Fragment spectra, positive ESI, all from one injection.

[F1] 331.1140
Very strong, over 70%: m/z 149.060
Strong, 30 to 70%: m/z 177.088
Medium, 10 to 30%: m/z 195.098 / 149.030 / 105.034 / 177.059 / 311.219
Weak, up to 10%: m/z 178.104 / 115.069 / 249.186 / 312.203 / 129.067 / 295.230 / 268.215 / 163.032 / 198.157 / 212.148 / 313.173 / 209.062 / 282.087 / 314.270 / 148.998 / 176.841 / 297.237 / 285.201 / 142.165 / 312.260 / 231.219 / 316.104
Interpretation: Best ion formula, uncertain: C18H19O6+. This scan alone may not settle the call. Eluted at 258 s.

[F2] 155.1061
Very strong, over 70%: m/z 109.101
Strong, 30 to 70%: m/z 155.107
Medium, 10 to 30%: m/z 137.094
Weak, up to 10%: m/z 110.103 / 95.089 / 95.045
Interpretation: Neutral losses: CH2O2 to 109.101. Likely formula C9H14O2 ([M+H]+, ion C9H15O2+). This scan alone may not settle the call. Eluted at 259 s.
Candidates for C9H14O2 [M+H]+, with the chance of each: 34% 4-methyl-2-propan-2-yl-2,3-dihydropyran-6-one, CC1=CC(=O)OC(C(C)C)C1 | 14% 2-nonen-4-olide, CCCCCC1C=CC(=O)O1 | 3% 2-butan-2-yl-2,3-dihydropyran-6-one, CCC(C)C1CC=CC(=O)O1 | 3% 2-butyl-3-methyl-2H-furan-5-one, CCCCC1OC(=O)C=C1C | 3% 2-(3-methylcyclohexen-1-yl)acetic acid, CC1C=C(CC(=O)O)CCC1 | 43% other

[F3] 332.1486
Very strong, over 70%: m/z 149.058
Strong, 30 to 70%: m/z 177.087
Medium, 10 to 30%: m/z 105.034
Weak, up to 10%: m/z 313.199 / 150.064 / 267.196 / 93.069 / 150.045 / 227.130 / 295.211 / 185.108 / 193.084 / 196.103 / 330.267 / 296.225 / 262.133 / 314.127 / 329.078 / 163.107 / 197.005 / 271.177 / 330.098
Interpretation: Ion formula C18H22NO5+; adduct and structure open. This scan alone may not settle the call. Some main peaks are unassigned, so the spectrum may be mixed. Eluted at 259 s.

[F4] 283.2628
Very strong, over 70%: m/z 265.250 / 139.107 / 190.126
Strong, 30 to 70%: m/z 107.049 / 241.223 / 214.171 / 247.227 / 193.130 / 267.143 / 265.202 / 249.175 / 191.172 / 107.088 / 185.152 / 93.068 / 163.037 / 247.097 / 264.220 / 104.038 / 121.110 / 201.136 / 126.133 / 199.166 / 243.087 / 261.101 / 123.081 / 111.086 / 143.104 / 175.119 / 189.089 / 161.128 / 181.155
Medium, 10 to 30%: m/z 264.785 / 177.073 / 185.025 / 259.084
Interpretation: Best ion formula, uncertain: C18H35O2+. Some main peaks are unassigned, so the spectrum may be mixed. Eluted at 260 s.

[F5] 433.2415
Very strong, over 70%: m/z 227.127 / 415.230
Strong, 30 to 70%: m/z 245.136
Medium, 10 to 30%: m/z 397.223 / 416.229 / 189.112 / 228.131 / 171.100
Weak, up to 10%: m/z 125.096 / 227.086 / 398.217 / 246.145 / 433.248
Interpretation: Neutral losses: H2O to 415.230, 2 H2O to 397.223. Best ion formula, uncertain: C21H37O9+. Eluted at 260 s.

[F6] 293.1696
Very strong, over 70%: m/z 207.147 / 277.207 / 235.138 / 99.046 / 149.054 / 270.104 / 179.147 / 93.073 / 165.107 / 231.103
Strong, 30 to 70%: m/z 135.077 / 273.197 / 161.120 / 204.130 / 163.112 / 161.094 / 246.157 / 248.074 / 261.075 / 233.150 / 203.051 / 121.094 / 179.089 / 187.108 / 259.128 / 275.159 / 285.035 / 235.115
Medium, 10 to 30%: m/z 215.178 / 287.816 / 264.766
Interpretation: Neutral losses: H2O to 275.159, C2H4O2 to 233.150. Formula: undetermined. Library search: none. Eluted at 262 s.

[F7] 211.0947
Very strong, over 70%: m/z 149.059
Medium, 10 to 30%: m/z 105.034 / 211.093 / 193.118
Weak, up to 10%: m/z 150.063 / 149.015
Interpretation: Likely 2-(2-Hydroxyethoxy)ethyl benzoate, O=C(OCCOCCO)c1ccccc1 (C11H14O4, [M+H]+). Class: Benzene and substituted derivatives. This scan alone may not settle the call. Eluted at 263 s.
Candidates for C11H14O4 [M+H]+, with the chance of each: 77% 2-(2-Hydroxyethoxy)ethyl benzoate, O=C(OCCOCCO)c1ccccc1 | 23% other

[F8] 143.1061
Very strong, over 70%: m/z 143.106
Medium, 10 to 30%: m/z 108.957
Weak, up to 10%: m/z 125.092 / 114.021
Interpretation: Likely formula C8H14O2 ([M+H]+, ion C8H15O2+). Eluted at 266 s.

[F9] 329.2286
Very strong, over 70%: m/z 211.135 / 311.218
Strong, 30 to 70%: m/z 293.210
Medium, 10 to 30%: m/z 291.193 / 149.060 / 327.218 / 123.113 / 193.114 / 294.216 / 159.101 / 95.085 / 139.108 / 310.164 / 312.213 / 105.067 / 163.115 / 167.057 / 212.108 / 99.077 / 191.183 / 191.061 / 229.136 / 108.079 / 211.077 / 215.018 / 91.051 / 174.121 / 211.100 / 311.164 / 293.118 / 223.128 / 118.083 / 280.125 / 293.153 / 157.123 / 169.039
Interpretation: Neutral losses: H2O to 311.218, 2 H2O to 293.210. Ion formula C18H33O5+; adduct and structure open. This scan alone may not settle the call. Some main peaks are unassigned, so the spectrum may be mixed. Eluted at 267 s.

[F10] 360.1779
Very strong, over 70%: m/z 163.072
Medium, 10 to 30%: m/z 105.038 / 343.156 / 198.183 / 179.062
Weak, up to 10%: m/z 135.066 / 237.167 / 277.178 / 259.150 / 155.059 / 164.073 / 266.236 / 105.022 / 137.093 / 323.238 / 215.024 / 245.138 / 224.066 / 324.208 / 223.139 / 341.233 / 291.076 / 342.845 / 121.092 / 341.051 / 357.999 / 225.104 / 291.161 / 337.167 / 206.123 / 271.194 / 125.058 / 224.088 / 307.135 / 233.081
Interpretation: Ion formula C20H26NO5+; adduct and structure open. This scan alone may not settle the call. Some main peaks are unassigned, so the spectrum may be mixed. Eluted at 268 s.

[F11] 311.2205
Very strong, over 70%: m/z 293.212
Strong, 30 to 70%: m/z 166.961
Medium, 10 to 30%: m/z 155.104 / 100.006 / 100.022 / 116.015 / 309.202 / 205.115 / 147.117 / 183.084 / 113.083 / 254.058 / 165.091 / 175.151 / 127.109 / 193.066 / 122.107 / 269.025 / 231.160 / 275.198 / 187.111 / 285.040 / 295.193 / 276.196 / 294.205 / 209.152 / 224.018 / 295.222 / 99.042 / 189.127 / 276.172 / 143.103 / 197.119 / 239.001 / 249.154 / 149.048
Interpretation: Neutral losses: H2O to 293.212, 2 H2O to 275.198. Ion formula C18H31O4+; adduct and structure open. This scan alone may not settle the call. Some main peaks are unassigned, so the spectrum may be mixed. Eluted at 268 s.

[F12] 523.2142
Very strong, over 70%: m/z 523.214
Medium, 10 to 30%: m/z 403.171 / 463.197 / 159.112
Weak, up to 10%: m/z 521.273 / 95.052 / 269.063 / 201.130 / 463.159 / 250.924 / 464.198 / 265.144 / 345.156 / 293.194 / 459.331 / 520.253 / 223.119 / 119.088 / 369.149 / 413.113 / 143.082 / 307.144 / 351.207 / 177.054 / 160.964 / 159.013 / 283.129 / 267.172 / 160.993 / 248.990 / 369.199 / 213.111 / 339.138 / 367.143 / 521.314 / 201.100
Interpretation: Neutral losses: C2H4O2 to 463.197. Best ion formula, uncertain: C24H36NaO11+. Eluted at 269 s.

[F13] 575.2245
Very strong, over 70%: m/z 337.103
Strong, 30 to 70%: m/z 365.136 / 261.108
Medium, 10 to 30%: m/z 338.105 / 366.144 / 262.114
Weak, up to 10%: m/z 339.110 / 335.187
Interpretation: Likely formula C31H36O9 ([M+Na]+, ion C31H36NaO9+). Eluted at 272 s.

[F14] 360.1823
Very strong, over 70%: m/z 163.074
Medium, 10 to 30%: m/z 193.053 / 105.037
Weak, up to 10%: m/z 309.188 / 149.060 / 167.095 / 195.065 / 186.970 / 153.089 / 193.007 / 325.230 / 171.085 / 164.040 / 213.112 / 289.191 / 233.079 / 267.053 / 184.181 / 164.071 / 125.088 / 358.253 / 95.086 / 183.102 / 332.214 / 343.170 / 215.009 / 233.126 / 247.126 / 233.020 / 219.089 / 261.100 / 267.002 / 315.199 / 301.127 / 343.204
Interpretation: [M+NH4]+ of C20H22O5; probably Di(propylene glycol) dibenzoate, CC(COCC(C)OC(=O)c1ccccc1)OC(=O)c1ccccc1 or a near isomer. Class: Benzene and substituted derivatives. This scan alone may not settle the call. Eluted at 275 s.
Candidates for C20H22O5 [M+NH4]+, with the chance of each: 42% Di(propylene glycol) dibenzoate, CC(COCC(C)OC(=O)c1ccccc1)OC(=O)c1ccccc1 | 17% 2-(2-benzoyloxypropoxy)propyl benzoate, CC(COC(=O)c1ccccc1)OCC(C)OC(=O)c1ccccc1 | 9% 2-(1-benzoyloxypropan-2-yloxy)propyl benzoate, CC(COC(=O)c1ccccc1)OC(C)COC(=O)c1ccccc1 | 7% 3-(3-benzoyloxypropoxy)propyl benzoate, O=C(OCCCOCCCOC(=O)c1ccccc1)c1ccccc1 | 25% other

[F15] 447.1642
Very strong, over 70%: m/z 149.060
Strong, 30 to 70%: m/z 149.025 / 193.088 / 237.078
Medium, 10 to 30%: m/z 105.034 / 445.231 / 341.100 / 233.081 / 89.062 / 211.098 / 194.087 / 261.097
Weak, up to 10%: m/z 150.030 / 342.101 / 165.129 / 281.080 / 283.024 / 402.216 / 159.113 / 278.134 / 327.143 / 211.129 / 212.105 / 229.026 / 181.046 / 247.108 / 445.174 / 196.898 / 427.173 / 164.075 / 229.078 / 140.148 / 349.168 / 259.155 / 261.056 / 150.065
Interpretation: Likely formula C23H26O9 ([M+H]+, ion C23H27O9+). Class: Benzene and substituted derivatives. Eluted at 276 s.
Candidates for C23H26O9 [M+H]+, with the chance of each: 22% O=C(OCCOCCOC(=O)c1ccccc1C(=O)OCCOCCO)c1ccccc1 (in silico) | 78% other

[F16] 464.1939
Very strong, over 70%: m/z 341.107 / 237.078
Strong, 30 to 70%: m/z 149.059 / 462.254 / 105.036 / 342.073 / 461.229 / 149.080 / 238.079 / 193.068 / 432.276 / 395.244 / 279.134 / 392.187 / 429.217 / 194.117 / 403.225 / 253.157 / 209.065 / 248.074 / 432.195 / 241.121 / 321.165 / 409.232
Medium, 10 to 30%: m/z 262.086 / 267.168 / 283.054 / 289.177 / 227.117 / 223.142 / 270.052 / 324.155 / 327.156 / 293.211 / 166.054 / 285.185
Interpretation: Best ion formula, uncertain: C23H30NO9+. This scan alone may not settle the call. Eluted at 277 s.

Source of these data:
Source: Homo sapiens
Acquired on: maXis
Preparation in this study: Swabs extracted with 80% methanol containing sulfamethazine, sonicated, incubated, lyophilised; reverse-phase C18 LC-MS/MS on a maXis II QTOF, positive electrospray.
Sample metadata: method: reverse phase C18, positive ESI, maXis II; extract: 80% methanol; clinical group: deceased; treatment: decomposition of donor body outdoors; material: skin swab
Project: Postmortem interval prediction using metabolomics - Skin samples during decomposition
